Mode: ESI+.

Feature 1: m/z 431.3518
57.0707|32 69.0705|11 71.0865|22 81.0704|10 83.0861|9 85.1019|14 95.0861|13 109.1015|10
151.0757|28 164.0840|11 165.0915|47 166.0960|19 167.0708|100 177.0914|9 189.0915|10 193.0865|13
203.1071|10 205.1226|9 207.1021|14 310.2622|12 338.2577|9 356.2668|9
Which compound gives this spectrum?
Likely formula C28H46O3 ([M+H]+, ion C28H47O3+). Estimated probability 0.74. Observed at 13.5 min.
Chance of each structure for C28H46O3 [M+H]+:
  0.25 CC(=CCC1=C(O)C(C)=C(C)C(=O)C1=O)CCCC(C)CCCC(C)CCCC(C)C
  0.19 CC1=C(C)C2=C(CCC(C)(CCCC(C)CCCC(C)CCCC(C)C)O2)C(=O)C1=O
  0.03 2-hexadecyl-2,7,8-trimethyl-3,4-dihydrochromene-5,6-dione, CCCCCCCCCCCCCCCCC1(C)CCC2=C(O1)C(C)=C(C)C(=O)C2=O
  0.53 something else
Annotated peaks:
  m/z 207.1021 C12H15O3+
  m/z 205.1226 C13H17O2+
  m/z 203.1071 C13H15O2+
  m/z 193.0865 C11H13O3+
  m/z 189.0915 C12H13O2+
  m/z 177.0914 C11H13O2+
  m/z 167.0708 C9H11O3+
  m/z 165.0915 C10H13O2+
  m/z 164.0840 C10H12O2+•
  m/z 151.0757 C9H11O2+
  m/z 109.1015 C8H13+
  m/z 95.0861 C7H11+
  m/z 85.1019 C6H13+
  m/z 83.0861 C6H11+
  m/z 81.0704 C6H9+
  m/z 71.0865 C5H11+
  m/z 69.0705 C5H9+
  m/z 57.0707 C4H9+

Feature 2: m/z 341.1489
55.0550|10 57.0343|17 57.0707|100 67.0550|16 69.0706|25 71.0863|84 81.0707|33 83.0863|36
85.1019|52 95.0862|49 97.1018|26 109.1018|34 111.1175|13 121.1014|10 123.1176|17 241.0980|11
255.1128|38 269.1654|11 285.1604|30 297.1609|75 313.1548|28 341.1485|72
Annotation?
Precursor loses CO to 313.1548, CO2 to 297.1609. Candidate ion formulas, none certain: C19H21N2O4+ 0.63. Top candidate: [M+H]+ of C19H20N2O4. Under C19H21N2O4+: assigned ions: 297.1609 C18H21N2O2+, 285.1604 C17H21N2O2+, 269.1654 C17H21N2O+, 241.0980 C14H13N2O2+, 123.1176 C9H15+, 121.1014 C9H13+, 111.1175 C8H15+, 109.1018 C8H13+, 97.1018 C7H13+, 95.0862 C7H11+, 85.1019 C6H13+, 83.0863 C6H11+, 81.0707 C6H9+, 71.0863 C5H11+, 69.0706 C5H9+, 67.0550 C5H7+, 57.0707 C4H9+, 57.0343 C3H5O+, 55.0550 C4H7+. Observed at 13.5 min.

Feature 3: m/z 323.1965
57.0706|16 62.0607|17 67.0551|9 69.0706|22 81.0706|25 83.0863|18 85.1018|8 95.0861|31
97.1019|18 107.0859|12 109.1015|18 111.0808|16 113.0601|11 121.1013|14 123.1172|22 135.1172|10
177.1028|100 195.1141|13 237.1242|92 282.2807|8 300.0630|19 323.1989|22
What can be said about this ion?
Ion formula probably C17H27N2O4+. The call may need more than this one scan. Estimated probability 0.74. Observed at 13.5 min.
Chance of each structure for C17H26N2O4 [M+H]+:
  0.12 CCCC(=O)NC(CCCCNCc1ccccc1O)C(=O)O (in silico)
  0.88 something else
Annotated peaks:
  m/z 323.1989 C17H27N2O4+ (precursor)
  m/z 237.1242 C12H17N2O3+
  m/z 195.1141 C10H15N2O2+
  m/z 177.1028 C10H13N2O+
  m/z 135.1172 C10H15+
  m/z 123.1172 C9H15+
  m/z 121.1013 C9H13+
  m/z 113.0601 C6H9O2+
  m/z 111.0808 C7H11O+
  m/z 109.1015 C8H13+
  m/z 107.0859 C8H11+
  m/z 97.1019 C7H13+
  m/z 95.0861 C7H11+
  m/z 85.1018 C6H13+
  m/z 83.0863 C6H11+
  m/z 81.0706 C6H9+
  m/z 69.0706 C5H9+
  m/z 67.0551 C5H7+
  m/z 62.0607 C2H8NO+
  m/z 57.0706 C4H9+

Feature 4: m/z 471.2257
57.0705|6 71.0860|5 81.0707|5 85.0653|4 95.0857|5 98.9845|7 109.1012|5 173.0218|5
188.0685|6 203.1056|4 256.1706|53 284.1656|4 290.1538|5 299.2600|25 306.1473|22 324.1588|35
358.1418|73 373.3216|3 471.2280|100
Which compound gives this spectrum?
Small ions: 109.1012 C8H13+, 95.0857 C7H11+, 81.0707 C6H9+, 71.0860 C5H11+, 57.0705 C4H9+. Observed at 13.5 min.

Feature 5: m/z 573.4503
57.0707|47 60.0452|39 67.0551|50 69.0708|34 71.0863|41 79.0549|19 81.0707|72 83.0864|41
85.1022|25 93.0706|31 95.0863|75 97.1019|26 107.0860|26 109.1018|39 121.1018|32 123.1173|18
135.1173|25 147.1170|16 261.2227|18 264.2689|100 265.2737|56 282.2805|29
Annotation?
Ion formula probably C34H62NaO5+. The call may need more than this one scan. Estimated probability 0.52. Observed at 13.5 min.
Annotated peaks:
  m/z 261.2227 C18H29O+
  m/z 147.1170 C11H15+
  m/z 135.1173 C10H15+
  m/z 123.1173 C9H15+
  m/z 121.1018 C9H13+
  m/z 109.1018 C8H13+
  m/z 107.0860 C8H11+
  m/z 97.1019 C7H13+
  m/z 95.0863 C7H11+
  m/z 93.0706 C7H9+
  m/z 85.1022 C6H13+
  m/z 83.0864 C6H11+
  m/z 81.0707 C6H9+
  m/z 79.0549 C6H7+
  m/z 71.0863 C5H11+
  m/z 69.0708 C5H9+
  m/z 67.0551 C5H7+
  m/z 57.0707 C4H9+

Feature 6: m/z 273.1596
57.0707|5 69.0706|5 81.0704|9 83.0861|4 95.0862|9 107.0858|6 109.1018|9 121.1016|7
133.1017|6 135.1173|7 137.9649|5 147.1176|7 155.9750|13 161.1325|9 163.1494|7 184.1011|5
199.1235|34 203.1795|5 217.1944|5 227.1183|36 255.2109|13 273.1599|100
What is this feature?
Ion formula probably C16H21N2O2+. Estimated probability 0.74. Observed at 13.5 min.
Annotated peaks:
  m/z 273.1599 C16H21N2O2+ (precursor)
  m/z 227.1183 C14H15N2O+
  m/z 199.1235 C13H15N2+
  m/z 184.1011 C12H12N2+•
  m/z 163.1494 C12H19+
  m/z 161.1325 C12H17+
  m/z 147.1176 C11H15+
  m/z 135.1173 C10H15+
  m/z 133.1017 C10H13+
  m/z 121.1016 C9H13+
  m/z 109.1018 C8H13+
  m/z 107.0858 C8H11+
  m/z 95.0862 C7H11+
  m/z 83.0861 C6H11+
  m/z 81.0704 C6H9+
  m/z 69.0706 C5H9+
  m/z 57.0707 C4H9+

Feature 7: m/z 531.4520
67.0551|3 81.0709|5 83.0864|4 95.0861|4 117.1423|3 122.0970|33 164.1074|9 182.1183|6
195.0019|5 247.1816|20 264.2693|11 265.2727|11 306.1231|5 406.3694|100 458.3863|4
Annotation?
Candidate ion formulas, none certain: C33H59N2O3+ 0.89. Top candidate: [M+H]+ of C33H58N2O3. Under C33H59N2O3+: fragment formulas: 406.3694 C26H48NO2+, 264.2693 C18H34N+, 247.1816 C15H23N2O+, 182.1183 C10H16NO2+, 164.1074 C10H14NO+, 122.0970 C8H12N+, 83.0864 C6H11+, 81.0709 C6H9+. Observed at 13.5 min.

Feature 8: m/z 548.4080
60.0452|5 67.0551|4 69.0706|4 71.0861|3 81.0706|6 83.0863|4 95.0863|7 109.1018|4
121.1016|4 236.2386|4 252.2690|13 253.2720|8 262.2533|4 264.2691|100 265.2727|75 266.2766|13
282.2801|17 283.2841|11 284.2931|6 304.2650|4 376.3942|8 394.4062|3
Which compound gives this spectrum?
Small ions: 95.0863 C7H11+, 81.0706 C6H9+, 60.0452 C2H6NO+. Observed at 13.5 min.

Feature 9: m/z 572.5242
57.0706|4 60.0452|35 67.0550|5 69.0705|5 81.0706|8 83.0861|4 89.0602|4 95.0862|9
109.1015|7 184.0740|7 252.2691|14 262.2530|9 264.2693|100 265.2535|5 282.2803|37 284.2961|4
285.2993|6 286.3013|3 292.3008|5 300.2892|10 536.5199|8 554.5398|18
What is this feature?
Ion formula probably C34H70NO5+. Estimated probability 0.56. Observed at 13.6 min.
Annotated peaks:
  m/z 292.3008 C20H38N+
  m/z 282.2803 C18H36NO+
  m/z 265.2535 C18H33O+
  m/z 264.2693 C18H34N+
  m/z 252.2691 C17H34N+
  m/z 109.1015 C8H13+
  m/z 95.0862 C7H11+
  m/z 81.0706 C6H9+
  m/z 69.0705 C5H9+
  m/z 67.0550 C5H7+
  m/z 60.0452 C2H6NO+
  m/z 57.0706 C4H9+

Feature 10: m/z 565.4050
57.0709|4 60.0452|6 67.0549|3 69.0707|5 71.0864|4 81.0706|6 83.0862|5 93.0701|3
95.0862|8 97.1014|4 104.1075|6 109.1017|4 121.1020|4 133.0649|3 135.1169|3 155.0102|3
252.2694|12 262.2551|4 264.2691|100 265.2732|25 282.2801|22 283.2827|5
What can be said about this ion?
Small ions: 104.1075 C5H14NO+, 95.0862 C7H11+, 81.0706 C6H9+, 69.0707 C5H9+, 60.0452 C2H6NO+. Candidate ion formulas, none certain: C28H57N2O9+ 0.16. Observed at 13.6 min.

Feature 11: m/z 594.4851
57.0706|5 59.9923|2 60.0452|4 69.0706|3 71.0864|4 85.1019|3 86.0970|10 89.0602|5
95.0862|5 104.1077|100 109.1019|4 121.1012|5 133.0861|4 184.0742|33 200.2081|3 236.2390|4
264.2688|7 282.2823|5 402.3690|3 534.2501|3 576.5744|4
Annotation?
A weak lead: LPC O-24:0, C32H68NO6P, [M+H]+. Estimated probability 0.66. Observed at 13.6 min.
Annotated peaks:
  m/z 264.2688 C18H34N+
  m/z 236.2390 C16H30N+
  m/z 184.0742 C5H15NO4P+
  m/z 121.1012 C9H13+
  m/z 104.1077 C5H14NO+
  m/z 95.0862 C7H11+
  m/z 86.0970 C5H12N+
  m/z 71.0864 C5H11+
  m/z 60.0452 C2H6NO+
  m/z 57.0706 C4H9+

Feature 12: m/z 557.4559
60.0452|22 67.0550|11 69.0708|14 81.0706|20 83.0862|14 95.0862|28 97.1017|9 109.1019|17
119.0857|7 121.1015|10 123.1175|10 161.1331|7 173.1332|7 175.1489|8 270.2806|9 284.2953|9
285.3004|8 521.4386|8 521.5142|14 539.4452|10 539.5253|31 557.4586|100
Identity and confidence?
Ion formula probably C36H61O4+. The call may need more than this one scan. Estimated probability 0.69. Observed at 13.6 min.
Annotated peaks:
  m/z 557.4586 C36H61O4+ (precursor)
  m/z 521.4386 C36H57O2+
  m/z 175.1489 C13H19+
  m/z 173.1332 C13H17+
  m/z 161.1331 C12H17+
  m/z 123.1175 C9H15+
  m/z 121.1015 C9H13+
  m/z 119.0857 C9H11+
  m/z 109.1019 C8H13+
  m/z 97.1017 C7H13+
  m/z 95.0862 C7H11+
  m/z 83.0862 C6H11+
  m/z 81.0706 C6H9+
  m/z 69.0708 C5H9+
  m/z 67.0550 C5H7+

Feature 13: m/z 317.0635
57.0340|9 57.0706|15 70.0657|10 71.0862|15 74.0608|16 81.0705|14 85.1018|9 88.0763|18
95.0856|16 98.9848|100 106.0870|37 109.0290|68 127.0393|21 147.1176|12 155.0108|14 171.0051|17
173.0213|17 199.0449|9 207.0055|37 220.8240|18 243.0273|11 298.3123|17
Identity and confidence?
Precursor loses C6H10O5 to 155.0108. Small ions: 127.0393 C6H7O3+, 109.0290 C6H5O2+, 106.0870 C4H12NO2+, 95.0856 C7H11+, 88.0763 C4H10NO+, 85.1018 C6H13+, 81.0705 C6H9+, 74.0608 C3H8NO+, 71.0862 C5H11+, 70.0657 C4H8N+, 57.0706 C4H9+, 57.0340 C3H5O+. Observed at 13.6 min.

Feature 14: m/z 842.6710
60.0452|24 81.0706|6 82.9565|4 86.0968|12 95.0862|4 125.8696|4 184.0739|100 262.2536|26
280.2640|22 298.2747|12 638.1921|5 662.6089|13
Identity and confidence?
Small ions: 86.0968 C5H12N+, 81.0706 C6H9+, 60.0452 C2H6NO+. Observed at 13.6 min.

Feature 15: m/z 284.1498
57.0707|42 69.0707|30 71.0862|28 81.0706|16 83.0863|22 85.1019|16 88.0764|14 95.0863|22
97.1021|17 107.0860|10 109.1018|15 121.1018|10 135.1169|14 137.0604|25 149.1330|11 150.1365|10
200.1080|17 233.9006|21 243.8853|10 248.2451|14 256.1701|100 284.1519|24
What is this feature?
Ion formula probably C14H22NO5+. Estimated probability 0.56. Observed at 13.6 min.
Annotated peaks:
  m/z 284.1519 C14H22NO5+ (precursor)
  m/z 200.1080 C13H14NO+
  m/z 149.1330 C11H17+
  m/z 137.0604 C8H9O2+
  m/z 135.1169 C10H15+
  m/z 121.1018 C9H13+
  m/z 109.1018 C8H13+
  m/z 107.0860 C8H11+
  m/z 97.1021 C7H13+
  m/z 95.0863 C7H11+
  m/z 88.0764 C4H10NO+
  m/z 85.1019 C6H13+
  m/z 83.0863 C6H11+
  m/z 81.0706 C6H9+
  m/z 71.0862 C5H11+
  m/z 69.0707 C5H9+
  m/z 57.0707 C4H9+

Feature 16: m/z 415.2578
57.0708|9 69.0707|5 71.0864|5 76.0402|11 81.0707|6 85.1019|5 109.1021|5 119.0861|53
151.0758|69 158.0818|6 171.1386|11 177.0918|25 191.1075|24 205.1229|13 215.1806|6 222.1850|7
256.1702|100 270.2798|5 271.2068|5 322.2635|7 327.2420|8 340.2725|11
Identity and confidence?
Small ions: 171.1386 C10H19O2+, 158.0818 C7H12NO3+, 119.0861 C9H11+, 81.0707 C6H9+, 76.0402 C2H6NO2+, 69.0707 C5H9+. Candidate ion formulas, none certain: C24H35N2O4+ 0.11. Observed at 13.6 min.

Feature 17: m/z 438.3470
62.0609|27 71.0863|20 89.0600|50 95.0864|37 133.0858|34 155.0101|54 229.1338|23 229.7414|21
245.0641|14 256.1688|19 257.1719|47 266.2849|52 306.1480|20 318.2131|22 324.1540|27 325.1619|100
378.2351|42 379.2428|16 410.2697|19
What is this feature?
Small ions: 95.0864 C7H11+, 89.0600 C4H9O2+, 71.0863 C5H11+. Possible markers: 89.0600 (polyethylene glycol unit). Observed at 13.6 min.

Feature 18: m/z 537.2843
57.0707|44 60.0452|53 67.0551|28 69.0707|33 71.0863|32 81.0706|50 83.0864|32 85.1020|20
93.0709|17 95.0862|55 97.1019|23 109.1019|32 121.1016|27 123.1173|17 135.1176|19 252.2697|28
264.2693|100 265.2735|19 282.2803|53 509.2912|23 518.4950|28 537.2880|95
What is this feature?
Precursor loses CO to 509.2912. Small ions: 135.1176 C10H15+, 123.1173 C9H15+, 121.1016 C9H13+, 109.1019 C8H13+, 97.1019 C7H13+, 95.0862 C7H11+, 93.0709 C7H9+, 85.1020 C6H13+, 83.0864 C6H11+, 81.0706 C6H9+, 71.0863 C5H11+, 69.0707 C5H9+, 67.0551 C5H7+, 60.0452 C2H6NO+, 57.0707 C4H9+. Observed at 13.6 min.

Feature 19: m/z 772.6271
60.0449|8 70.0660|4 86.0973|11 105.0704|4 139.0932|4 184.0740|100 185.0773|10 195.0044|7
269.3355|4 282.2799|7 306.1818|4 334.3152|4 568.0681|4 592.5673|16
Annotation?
Precursor loses C6H12O6 to 592.5673. Small ions: 86.0973 C5H12N+, 60.0449 C2H6NO+. Observed at 13.6 min.

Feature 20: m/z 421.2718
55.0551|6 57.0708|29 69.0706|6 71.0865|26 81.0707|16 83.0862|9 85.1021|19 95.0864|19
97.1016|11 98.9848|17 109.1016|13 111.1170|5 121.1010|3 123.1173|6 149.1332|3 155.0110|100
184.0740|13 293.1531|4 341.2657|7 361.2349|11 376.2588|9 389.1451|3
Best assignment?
Ion formula probably C21H42O6P+. Estimated probability 0.74. Observed at 13.6 min.
Chance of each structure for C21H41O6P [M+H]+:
  0.31 CPA(18:0/0:0), CCCCCCCCCCCCCCCCCC(=O)OCC1COP(=O)(O)O1
  0.69 something else
Annotated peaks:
  m/z 155.0110 C3H8O5P+
  m/z 123.1173 C9H15+
  m/z 111.1170 C8H15+
  m/z 109.1016 C8H13+
  m/z 98.9848 H4O4P+
  m/z 97.1016 C7H13+
  m/z 95.0864 C7H11+
  m/z 85.1021 C6H13+
  m/z 83.0862 C6H11+
  m/z 81.0707 C6H9+
  m/z 71.0865 C5H11+
  m/z 69.0706 C5H9+
  m/z 57.0708 C4H9+
  m/z 55.0551 C4H7+

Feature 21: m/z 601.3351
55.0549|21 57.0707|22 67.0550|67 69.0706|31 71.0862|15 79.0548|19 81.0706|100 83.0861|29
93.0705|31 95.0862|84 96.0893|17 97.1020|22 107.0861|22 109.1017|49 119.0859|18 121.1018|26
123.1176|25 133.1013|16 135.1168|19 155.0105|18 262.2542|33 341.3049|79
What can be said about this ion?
Probably LPI 18:0, C27H53O12P, as [M+H]+. Estimated probability 0.88. Observed at 13.6 min.
Annotated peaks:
  m/z 155.0105 C3H8O5P+
  m/z 135.1168 C10H15+
  m/z 133.1013 C10H13+
  m/z 123.1176 C9H15+
  m/z 121.1018 C9H13+
  m/z 119.0859 C9H11+
  m/z 109.1017 C8H13+
  m/z 107.0861 C8H11+
  m/z 97.1020 C7H13+
  m/z 95.0862 C7H11+
  m/z 93.0705 C7H9+
  m/z 83.0861 C6H11+
  m/z 81.0706 C6H9+
  m/z 79.0548 C6H7+
  m/z 71.0862 C5H11+
  m/z 69.0706 C5H9+
  m/z 67.0550 C5H7+
  m/z 57.0707 C4H9+
  m/z 55.0549 C4H7+

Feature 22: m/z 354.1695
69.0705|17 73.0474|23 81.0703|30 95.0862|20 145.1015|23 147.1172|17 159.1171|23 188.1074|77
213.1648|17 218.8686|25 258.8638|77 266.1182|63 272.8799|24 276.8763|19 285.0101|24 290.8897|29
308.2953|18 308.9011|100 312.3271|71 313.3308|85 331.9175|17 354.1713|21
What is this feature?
Small ions: 159.1171 C12H15+, 147.1172 C11H15+, 145.1015 C11H13+, 95.0862 C7H11+, 81.0703 C6H9+, 69.0705 C5H9+. Observed at 13.6 min.

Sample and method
Source given for the study: cereal vinegar sediment (food)
Instrument: Q Exactive HF-X
Sample metadata: material: cereal vinegar sediment; extract: 80% methanol; method: positive mode, HSS T3, Q Exactive HF-X
Data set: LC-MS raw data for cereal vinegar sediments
